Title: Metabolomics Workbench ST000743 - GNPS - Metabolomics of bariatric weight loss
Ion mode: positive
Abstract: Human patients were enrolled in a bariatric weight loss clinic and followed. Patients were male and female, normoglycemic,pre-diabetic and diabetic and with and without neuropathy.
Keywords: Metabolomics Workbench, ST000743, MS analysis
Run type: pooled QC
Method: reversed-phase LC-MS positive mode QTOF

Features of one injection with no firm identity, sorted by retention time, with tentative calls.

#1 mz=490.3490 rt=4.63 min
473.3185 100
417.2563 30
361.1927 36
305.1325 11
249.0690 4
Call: Best ion formula, uncertain: C29H49NO3P+.
Ranked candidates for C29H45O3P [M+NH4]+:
  bis(2,4-ditert-butylphenyl) methyl phosphite, COP(Oc1ccc(C(C)(C)C)cc1C(C)(C)C)Oc1ccc(C(C)(C)C)cc1C(C)(C)C 0.30
  CC(C)(C)c1ccc(OP(C)(=O)Oc2ccc(C(C)(C)C)cc2C(C)(C)C)c(C(C)(C)C)c1 0.11
  other 0.59
Assigned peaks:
  473.3185 C29H46O3P+ (NH3 lost)
  417.2563 C25H38O3P+ (C4H11N lost)
  361.1927 C21H30O3P+

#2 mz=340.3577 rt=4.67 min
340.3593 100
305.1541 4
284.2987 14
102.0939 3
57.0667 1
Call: Best ion formula, uncertain: C22H46NO+.

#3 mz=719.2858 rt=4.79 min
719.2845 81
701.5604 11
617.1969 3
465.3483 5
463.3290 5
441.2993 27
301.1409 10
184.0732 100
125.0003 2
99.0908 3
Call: Formula candidates: C31H53NaO13PS+ 0.09.
